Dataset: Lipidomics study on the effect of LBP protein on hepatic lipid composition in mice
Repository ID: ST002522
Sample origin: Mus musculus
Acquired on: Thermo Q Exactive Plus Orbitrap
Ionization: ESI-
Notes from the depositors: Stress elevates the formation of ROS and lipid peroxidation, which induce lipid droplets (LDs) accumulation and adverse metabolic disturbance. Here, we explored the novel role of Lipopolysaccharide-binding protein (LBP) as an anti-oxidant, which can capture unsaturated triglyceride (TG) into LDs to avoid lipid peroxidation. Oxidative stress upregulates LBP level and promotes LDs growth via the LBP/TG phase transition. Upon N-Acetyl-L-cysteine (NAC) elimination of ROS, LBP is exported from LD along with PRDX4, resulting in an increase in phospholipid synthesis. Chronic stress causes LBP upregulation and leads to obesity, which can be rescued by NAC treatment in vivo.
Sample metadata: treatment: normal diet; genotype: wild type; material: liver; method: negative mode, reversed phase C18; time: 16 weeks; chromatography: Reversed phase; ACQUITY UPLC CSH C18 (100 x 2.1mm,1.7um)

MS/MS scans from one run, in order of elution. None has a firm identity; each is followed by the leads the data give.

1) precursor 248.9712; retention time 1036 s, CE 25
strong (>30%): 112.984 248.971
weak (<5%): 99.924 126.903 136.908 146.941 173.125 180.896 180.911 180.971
Likely inorganic or metal-containing ion. Confidence 0.80.

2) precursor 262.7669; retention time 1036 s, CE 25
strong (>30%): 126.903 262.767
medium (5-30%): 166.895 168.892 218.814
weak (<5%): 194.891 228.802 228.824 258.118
Likely inorganic or metal-containing ion. Confidence 0.80.

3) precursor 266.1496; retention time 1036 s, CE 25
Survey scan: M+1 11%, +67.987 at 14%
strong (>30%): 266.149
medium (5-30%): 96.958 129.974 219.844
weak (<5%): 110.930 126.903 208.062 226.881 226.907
Likely inorganic or metal-containing ion. Confidence 0.80.

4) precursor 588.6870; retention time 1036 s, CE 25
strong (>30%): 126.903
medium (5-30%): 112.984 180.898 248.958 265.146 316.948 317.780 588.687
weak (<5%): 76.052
Likely inorganic or metal-containing ion. Confidence 0.80.

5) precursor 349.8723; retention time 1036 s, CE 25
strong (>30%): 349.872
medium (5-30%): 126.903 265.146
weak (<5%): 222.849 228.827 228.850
Likely inorganic or metal-containing ion. A better scan would help confirm this. Confidence 0.78.

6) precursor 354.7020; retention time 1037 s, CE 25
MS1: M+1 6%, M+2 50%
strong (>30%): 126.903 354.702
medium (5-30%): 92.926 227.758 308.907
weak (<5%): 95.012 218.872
Likely inorganic or metal-containing ion. Confidence 0.80.

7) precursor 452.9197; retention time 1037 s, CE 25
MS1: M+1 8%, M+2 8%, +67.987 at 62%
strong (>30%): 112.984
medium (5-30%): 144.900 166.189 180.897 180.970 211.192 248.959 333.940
Likely inorganic or metal-containing ion. Confidence 0.80.

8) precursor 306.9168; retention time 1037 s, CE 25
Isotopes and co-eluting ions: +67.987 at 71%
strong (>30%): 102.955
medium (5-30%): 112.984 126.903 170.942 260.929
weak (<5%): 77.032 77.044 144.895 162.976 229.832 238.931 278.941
Likely inorganic or metal-containing ion. Confidence 0.80.

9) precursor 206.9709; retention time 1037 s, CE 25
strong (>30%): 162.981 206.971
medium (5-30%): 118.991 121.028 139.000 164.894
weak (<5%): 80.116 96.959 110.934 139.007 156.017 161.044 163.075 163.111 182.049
Likely inorganic or metal-containing ion. Confidence 0.80.

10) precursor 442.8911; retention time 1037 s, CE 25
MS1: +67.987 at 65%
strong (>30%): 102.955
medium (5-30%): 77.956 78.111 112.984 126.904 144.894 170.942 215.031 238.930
Likely inorganic or metal-containing ion. Confidence 0.80.

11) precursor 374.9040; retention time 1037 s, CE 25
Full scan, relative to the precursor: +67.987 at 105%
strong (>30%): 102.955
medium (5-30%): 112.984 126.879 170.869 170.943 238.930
Likely salt cluster ion: C5H5O10ClNa5-. Confidence 0.97.

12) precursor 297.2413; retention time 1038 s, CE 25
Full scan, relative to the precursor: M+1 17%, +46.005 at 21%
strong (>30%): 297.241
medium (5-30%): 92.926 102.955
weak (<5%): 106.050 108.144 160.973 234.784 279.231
Likely inorganic or metal-containing ion. Confidence 0.80.

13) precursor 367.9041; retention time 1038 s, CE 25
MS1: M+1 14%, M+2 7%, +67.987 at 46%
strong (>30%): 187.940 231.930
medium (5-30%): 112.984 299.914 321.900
Likely inorganic or metal-containing ion. Confidence 0.80.

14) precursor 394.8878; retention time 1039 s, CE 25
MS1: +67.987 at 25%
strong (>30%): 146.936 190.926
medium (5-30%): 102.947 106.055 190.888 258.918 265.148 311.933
Likely inorganic or metal-containing ion. Confidence 0.80.

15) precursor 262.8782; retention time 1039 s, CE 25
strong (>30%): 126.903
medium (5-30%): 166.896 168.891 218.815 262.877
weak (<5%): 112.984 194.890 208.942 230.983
Likely inorganic or metal-containing ion. Confidence 0.80. The spectrum may be mixed.

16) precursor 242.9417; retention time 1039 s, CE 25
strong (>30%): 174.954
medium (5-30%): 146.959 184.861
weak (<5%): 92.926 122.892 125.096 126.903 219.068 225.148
Likely inorganic or metal-containing ion. A better scan would help confirm this. Confidence 0.78. The spectrum may be mixed.

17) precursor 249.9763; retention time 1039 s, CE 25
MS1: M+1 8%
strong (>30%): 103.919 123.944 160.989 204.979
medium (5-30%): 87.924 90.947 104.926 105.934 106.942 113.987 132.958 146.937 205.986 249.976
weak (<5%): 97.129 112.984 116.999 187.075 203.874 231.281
Likely inorganic or metal-containing ion. Confidence 0.80.

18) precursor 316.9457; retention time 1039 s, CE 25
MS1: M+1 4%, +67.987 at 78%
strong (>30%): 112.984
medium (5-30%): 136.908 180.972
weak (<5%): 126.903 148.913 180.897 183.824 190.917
Likely inorganic or metal-containing ion. Confidence 0.80.

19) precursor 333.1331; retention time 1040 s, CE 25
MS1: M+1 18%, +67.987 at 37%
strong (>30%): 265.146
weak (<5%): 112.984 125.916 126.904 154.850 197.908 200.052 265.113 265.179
[M-H+HCOONa]- of C12H26O4S; a weak lead is Dodecyl sulfate, CCCCCCCCCCCCOS(=O)(=O)O or something close to it. Another ion of the same compound would help confirm this. Confidence 0.57.
Fragment ions: m/z 112.984 C2H2NaO4- | m/z 265.146 C12H25O4S- loss of CHNaO2
